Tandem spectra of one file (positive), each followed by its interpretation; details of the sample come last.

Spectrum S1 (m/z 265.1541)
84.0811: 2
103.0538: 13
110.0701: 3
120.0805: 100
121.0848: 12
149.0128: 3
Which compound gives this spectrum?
Likely Phenylalanylvaline, CC(C)C(NC(=O)C(N)Cc1ccccc1)C(=O)O or a close isomer (C14H20N2O3, [M+H]+). Class: Carboxylic acids and derivatives. RT = 1.7 min.
Structure candidates for C14H20N2O3 [M+H]+, most likely first: Phenylalanylvaline, CC(C)C(NC(=O)C(N)Cc1ccccc1)C(=O)O 0.77; not listed 0.23
Peak assignments: 103.0538: C8H7+

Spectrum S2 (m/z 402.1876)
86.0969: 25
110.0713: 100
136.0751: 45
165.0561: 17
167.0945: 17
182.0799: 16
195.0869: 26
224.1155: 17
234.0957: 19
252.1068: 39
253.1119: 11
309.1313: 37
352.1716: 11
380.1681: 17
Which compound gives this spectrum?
By mass alone: 136.0751 C8H10NO+, 110.0713 C5H8N3+. Often a marker: 136.0751 (tyrosine immonium), 110.0713 (histidine immonium); isomers are possible. RT = 1.8 min

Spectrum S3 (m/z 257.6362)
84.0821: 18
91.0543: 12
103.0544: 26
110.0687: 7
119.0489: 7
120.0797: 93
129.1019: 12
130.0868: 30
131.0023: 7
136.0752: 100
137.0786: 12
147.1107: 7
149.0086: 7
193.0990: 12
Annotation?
Unassigned. RT = 1.8 min

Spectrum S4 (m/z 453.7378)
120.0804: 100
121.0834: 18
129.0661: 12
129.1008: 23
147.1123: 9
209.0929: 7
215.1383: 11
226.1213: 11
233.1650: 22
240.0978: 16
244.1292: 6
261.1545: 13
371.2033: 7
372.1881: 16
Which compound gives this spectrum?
By mass alone: 147.1123 C6H15N2O2+, 129.0661 C5H9N2O2+. RT = 1.8 min

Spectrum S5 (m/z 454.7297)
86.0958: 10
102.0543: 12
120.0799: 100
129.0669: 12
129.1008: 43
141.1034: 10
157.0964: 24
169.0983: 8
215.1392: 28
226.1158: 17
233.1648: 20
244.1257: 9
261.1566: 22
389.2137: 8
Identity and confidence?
By mass alone: 157.0964 C7H13N2O2+, 102.0543 C4H8NO2+, 86.0958 C5H12N+. RT = 1.9 min

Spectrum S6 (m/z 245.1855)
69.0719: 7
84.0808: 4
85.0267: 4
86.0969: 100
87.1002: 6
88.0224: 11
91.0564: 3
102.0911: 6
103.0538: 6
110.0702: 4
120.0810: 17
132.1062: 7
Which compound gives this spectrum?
Tentatively Leucylleucine, CC(C)CC(N)C(=O)NC(CC(C)C)C(=O)O or a related isomer (C12H24N2O3, [M+H]+). RT = 1.9 min.
Structure candidates for C12H24N2O3 [M+H]+, most likely first: Leucylleucine, CC(C)CC(N)C(=O)NC(CC(C)C)C(=O)O 0.11; Isoleucylisoleucine, CCC(C)C(N)C(=O)NC(C(=O)O)C(C)CC 0.06; H-Leu-Ile-OH, CCC(C)C(NC(=O)C(N)CC(C)C)C(=O)O 0.06; H-Ile-Leu-OH, CCC(C)C(N)C(=O)NC(CC(C)C)C(=O)O 0.03; not listed 0.74
Peak assignments: 103.0538: C8H7+; 102.0911: C5H12NO+; 86.0969: C5H12N+; 84.0808: C5H10N+

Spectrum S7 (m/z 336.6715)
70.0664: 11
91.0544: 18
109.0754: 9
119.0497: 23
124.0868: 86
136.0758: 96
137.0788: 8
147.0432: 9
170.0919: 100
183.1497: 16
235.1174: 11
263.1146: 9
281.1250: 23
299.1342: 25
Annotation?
By mass alone: 136.0758 C8H10NO+, 124.0868 C6H10N3+, 109.0754 C6H9N2+, 91.0544 C7H7+. Often a marker: 136.0758 (tyrosine immonium), 91.0544 (benzyl or tropylium); isomers are possible. RT = 2.2 min

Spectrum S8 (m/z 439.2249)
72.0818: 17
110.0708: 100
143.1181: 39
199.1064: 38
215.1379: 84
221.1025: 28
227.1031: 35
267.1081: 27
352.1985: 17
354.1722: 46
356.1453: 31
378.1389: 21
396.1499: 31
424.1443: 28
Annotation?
By mass alone: 143.1181 C7H15N2O+, 110.0708 C5H8N3+. Often a marker: 110.0708 (histidine immonium); isomers are possible. RT = 2.3 min

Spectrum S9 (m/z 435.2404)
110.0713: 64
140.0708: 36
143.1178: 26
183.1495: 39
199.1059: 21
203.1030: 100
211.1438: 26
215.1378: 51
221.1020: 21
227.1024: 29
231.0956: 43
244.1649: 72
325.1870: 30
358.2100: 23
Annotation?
By mass alone: 143.1178 C7H15N2O+, 140.0708 C7H10NO2+, 110.0713 C5H8N3+. Often a marker: 110.0713 (histidine immonium); isomers are possible. RT = 2.3 min

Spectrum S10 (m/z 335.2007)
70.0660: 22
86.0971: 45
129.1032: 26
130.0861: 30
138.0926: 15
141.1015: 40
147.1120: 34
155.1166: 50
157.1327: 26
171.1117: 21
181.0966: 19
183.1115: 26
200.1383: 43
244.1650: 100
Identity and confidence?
By mass alone: 157.1327 C8H17N2O+, 147.1120 C6H15N2O2+, 141.1015 C7H13N2O+, 130.0861 C6H12NO2+. RT = 2.3 min

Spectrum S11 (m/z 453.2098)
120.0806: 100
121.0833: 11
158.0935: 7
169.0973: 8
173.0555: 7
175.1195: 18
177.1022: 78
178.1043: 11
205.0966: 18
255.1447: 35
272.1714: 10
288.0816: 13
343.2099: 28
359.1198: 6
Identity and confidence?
By mass alone: 173.0555 C6H9N2O4+, 169.0973 C8H13N2O2+. RT = 2.4 min

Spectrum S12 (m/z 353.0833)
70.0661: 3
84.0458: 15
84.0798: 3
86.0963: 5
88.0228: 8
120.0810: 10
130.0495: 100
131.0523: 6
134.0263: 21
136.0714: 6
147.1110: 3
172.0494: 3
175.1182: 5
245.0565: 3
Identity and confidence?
Best ion formula, uncertain: C12H21N2O6S2+. RT = 2.4 min.
Structure candidates for C12H20N2O6S2 [M+H]+, most likely first: CSCSCC(NC(=O)CCC(NC(C)=O)C(=O)O)C(=O)O (in silico) 0.10; not listed 0.90
Peak assignments: 134.0263: C4H8NO2S+; 130.0495: C5H8NO3+; 86.0963: C5H12N+

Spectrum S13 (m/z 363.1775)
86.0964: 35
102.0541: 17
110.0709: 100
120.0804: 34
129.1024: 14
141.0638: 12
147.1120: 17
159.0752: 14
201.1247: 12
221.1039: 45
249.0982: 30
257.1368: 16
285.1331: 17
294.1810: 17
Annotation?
Likely Thyrotropin releasing hormone, NC(=O)C1CCCN1C(=O)C(Cc1cnc[nH]1)NC(=O)C1CCC(=O)N1 or a close isomer (C16H22N6O4, [M+H]+). Class: Polypeptides. RT = 2.4 min.
Structure candidates, most likely first: Thyrotropin releasing hormone, NC(=O)C1CCCN1C(=O)C(Cc1cnc[nH]1)NC(=O)C1CCC(=O)N1 as [M+H]+ 0.74; NC(=O)CCC(N)C(=O)NC(Cc1cnc[nH]1)C(=O)N1CCCC1C(=O)O as [M+H-H2O]+ 0.03; not listed 0.23
Peak assignments: 285.1331: C15H17N4O2+ (CH6N2O2 lost); 257.1368: C11H19N3O4+•; 249.0982: C11H13N4O3+; 221.1039: C12H15NO3+•; 201.1247: C12H15N3+•; 159.0752: C6H11N2O3+; 147.1120: C6H15N2O2+; 129.1024: C6H13N2O+; 110.0709: C5H8N3+; 102.0541: C4H8NO2+; 86.0964: C5H12N+

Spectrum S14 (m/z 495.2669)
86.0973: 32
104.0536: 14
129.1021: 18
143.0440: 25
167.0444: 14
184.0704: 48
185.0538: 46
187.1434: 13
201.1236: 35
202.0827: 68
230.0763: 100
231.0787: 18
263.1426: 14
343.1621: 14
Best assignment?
By mass alone: 129.1021 C6H13N2O+. RT = 2.4 min

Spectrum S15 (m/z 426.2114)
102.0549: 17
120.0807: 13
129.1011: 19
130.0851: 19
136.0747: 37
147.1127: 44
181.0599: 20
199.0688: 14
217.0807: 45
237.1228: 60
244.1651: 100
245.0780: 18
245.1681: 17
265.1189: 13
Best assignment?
By mass alone: 147.1127 C6H15N2O2+, 102.0549 C4H8NO2+. RT = 2.5 min

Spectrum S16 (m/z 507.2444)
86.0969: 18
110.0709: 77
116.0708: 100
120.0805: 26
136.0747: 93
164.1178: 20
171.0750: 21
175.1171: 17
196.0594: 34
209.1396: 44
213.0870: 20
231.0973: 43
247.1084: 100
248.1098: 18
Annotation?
By mass alone: 164.1178 C9H14N3+, 116.0708 C5H10NO2+, 110.0709 C5H8N3+. Often a marker: 110.0709 (histidine immonium); isomers are possible. RT = 2.6 min

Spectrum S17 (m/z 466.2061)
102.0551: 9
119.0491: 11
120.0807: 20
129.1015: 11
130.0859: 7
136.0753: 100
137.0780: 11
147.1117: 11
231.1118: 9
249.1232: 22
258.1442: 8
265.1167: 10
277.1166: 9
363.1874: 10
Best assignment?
By mass alone: 136.0753 C8H10NO+, 130.0859 C6H12NO2+, 129.1015 C6H13N2O+, 102.0551 C4H8NO2+. Often a marker: 136.0753 (tyrosine immonium); isomers are possible. RT = 2.6 min

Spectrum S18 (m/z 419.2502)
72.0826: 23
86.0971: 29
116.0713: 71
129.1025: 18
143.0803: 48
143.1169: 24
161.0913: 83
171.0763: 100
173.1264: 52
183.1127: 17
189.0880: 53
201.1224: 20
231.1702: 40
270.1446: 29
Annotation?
Likely formula C18H34N4O7 ([M+H]+, ion C18H35N4O7+). A better scan would help confirm this. RT = 2.6 min.
Structure candidates for C18H34N4O7 [M+H]+, most likely first: CC(C)CC(NC(=O)C(NC(=O)C(NC(=O)C(N)CO)C(C)O)C(C)C)C(=O)O 0.14; CCC(C)C(NC(=O)C(NC(=O)C(NC(=O)C(N)CO)C(C)O)C(C)C)C(=O)O (in silico) 0.04; not listed 0.82
Peak assignments: 270.1446: C12H20N3O4+; 231.1702: C11H23N2O3+; 201.1224: C9H17N2O3+; 183.1127: C9H15N2O2+; 171.0763: C7H11N2O3+; 161.0913: C6H13N2O3+; 143.1169: C7H15N2O+; 143.0803: C6H11N2O2+; 129.1025: C6H13N2O+; 116.0713: C5H10NO2+; 86.0971: C5H12N+

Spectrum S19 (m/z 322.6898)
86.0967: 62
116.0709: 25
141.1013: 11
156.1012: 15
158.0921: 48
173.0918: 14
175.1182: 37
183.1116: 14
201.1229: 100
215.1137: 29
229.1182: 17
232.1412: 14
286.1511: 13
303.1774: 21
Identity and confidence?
By mass alone: 116.0709 C5H10NO2+, 86.0967 C5H12N+. Often a marker: 86.0967 (leucine or isoleucine immonium); isomers are possible. RT = 2.6 min

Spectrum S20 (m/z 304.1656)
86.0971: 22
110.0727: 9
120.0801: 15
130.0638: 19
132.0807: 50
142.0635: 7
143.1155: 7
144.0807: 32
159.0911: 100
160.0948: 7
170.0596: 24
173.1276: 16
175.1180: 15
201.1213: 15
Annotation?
Likely tryptophylvaline, CC(C)C(NC(=O)C(N)Cc1c[nH]c2ccccc12)C(=O)O or a close isomer (C16H21N3O3, [M+H]+). RT = 2.6 min.
Structure candidates for C16H21N3O3 [M+H]+, most likely first: tryptophylvaline, CC(C)C(NC(=O)C(N)Cc1c[nH]c2ccccc12)C(=O)O 0.71; not listed 0.29
Peak assignments: 173.1276: C8H17N2O2+; 170.0596: C11H8NO+; 159.0911: C10H11N2+; 144.0807: C10H10N+; 132.0807: C9H10N+; 86.0971: C5H12N+

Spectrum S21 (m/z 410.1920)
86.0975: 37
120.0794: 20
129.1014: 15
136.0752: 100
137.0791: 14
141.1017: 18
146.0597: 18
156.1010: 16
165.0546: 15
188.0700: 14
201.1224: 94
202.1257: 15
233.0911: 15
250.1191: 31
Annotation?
Likely formula C19H27N3O7 ([M+H]+, ion C19H28N3O7+). RT = 2.6 min.
Structure candidates for C19H27N3O7 [M+H]+, most likely first: Asp-Leu-Tyr, CC(C)CC(NC(=O)C(N)CC(=O)O)C(=O)NC(Cc1ccc(O)cc1)C(=O)O 0.30; Asp-Ile-Tyr, CCC(C)C(NC(=O)C(N)CC(=O)O)C(=O)NC(Cc1ccc(O)cc1)C(=O)O 0.07; not listed 0.63
Peak assignments: 250.1191: C14H18O4+•; 233.0911: C12H13N2O3+; 201.1224: C9H17N2O3+; 188.0700: C11H10NO2+; 165.0546: C9H9O3+; 156.1010: C8H14NO2+; 146.0597: C9H8NO+; 141.1017: C7H13N2O+; 136.0752: C8H10NO+; 129.1014: C6H13N2O+

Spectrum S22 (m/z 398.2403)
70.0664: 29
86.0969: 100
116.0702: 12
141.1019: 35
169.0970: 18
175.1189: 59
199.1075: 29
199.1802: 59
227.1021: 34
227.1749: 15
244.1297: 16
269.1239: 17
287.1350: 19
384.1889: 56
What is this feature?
By mass alone: 169.0970 C8H13N2O2+, 141.1019 C7H13N2O+, 116.0702 C5H10NO2+. RT = 2.7 min

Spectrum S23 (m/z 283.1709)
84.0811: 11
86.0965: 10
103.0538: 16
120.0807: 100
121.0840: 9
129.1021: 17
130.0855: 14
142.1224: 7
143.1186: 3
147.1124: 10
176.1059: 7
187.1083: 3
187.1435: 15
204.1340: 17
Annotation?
Not annotated. RT = 2.7 min

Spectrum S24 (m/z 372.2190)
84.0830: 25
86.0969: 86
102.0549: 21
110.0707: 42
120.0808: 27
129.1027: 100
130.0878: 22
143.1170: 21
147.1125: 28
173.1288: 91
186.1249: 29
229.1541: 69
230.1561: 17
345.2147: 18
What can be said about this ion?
By mass alone: 147.1125 C6H15N2O2+, 110.0707 C5H8N3+, 102.0549 C4H8NO2+. Often a marker: 110.0707 (histidine immonium); isomers are possible. RT = 2.7 min

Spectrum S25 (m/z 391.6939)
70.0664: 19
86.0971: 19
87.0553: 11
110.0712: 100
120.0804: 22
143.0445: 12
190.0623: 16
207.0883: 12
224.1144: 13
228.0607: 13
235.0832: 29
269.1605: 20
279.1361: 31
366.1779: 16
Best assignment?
By mass alone: 143.0445 C5H7N2O3+, 110.0712 C5H8N3+, 87.0553 C3H7N2O+. Often a marker: 110.0712 (histidine immonium); isomers are possible. RT = 2.7 min

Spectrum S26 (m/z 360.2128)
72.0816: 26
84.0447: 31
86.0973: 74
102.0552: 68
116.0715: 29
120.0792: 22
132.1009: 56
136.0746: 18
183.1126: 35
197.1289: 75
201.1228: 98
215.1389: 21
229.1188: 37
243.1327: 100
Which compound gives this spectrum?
Tentatively Glu-Leu-Val, CC(C)CC(NC(=O)C(N)CCC(=O)O)C(=O)NC(C(=O)O)C(C)C or a related isomer (C16H29N3O6, [M+H]+). RT = 2.7 min.
Structure candidates for C16H29N3O6 [M+H]+, most likely first: Val-Glu-Leu, CC(C)CC(NC(=O)C(CCC(=O)O)NC(=O)C(N)C(C)C)C(=O)O 0.11; Glu-Leu-Val, CC(C)CC(NC(=O)C(N)CCC(=O)O)C(=O)NC(C(=O)O)C(C)C 0.06; Val-Glu-Ile, CCC(C)C(NC(=O)C(CCC(=O)O)NC(=O)C(N)C(C)C)C(=O)O 0.06; Glu-Val-Leu, CC(C)CC(NC(=O)C(NC(=O)C(N)CCC(=O)O)C(C)C)C(=O)O 0.04; Glu-Ile-Val, CCC(C)C(NC(=O)C(N)CCC(=O)O)C(=O)NC(C(=O)O)C(C)C 0.03; not listed 0.70
Peak assignments: 243.1327: C11H19N2O4+; 229.1188: C10H17N2O4+; 215.1389: C10H19N2O3+; 201.1228: C9H17N2O3+; 197.1289: C10H17N2O2+; 183.1126: C9H15N2O2+; 136.0746: C8H10NO+; 132.1009: C6H14NO2+; 102.0552: C4H8NO2+; 84.0447: C4H6NO+

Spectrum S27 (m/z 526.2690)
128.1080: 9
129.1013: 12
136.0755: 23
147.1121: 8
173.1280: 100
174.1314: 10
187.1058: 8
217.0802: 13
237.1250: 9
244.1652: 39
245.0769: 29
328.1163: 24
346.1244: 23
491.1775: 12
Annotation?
By mass alone: 173.1280 C8H17N2O2+, 147.1121 C6H15N2O2+, 136.0755 C8H10NO+. Often a marker: 136.0755 (tyrosine immonium); isomers are possible. RT = 2.7 min

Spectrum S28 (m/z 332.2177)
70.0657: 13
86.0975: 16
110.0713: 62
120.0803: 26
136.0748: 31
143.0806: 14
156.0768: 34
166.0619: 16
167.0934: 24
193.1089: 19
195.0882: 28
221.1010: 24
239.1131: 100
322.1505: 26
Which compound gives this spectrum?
The ion is C15H30N3O5+. A better scan would help confirm this. RT = 2.7 min

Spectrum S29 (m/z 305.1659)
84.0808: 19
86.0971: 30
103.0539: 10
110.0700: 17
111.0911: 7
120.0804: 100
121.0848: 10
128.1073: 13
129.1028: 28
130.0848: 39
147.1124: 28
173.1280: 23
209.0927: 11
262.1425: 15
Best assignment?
By mass alone: 111.0911 C6H11N2+, 103.0539 C8H7+, 84.0808 C5H10N+. Often a marker: 84.0808 (lysine or pipecolate immonium); isomers are possible. RT = 2.8 min

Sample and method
Species: Mus musculus
Instrument: impact
Preparation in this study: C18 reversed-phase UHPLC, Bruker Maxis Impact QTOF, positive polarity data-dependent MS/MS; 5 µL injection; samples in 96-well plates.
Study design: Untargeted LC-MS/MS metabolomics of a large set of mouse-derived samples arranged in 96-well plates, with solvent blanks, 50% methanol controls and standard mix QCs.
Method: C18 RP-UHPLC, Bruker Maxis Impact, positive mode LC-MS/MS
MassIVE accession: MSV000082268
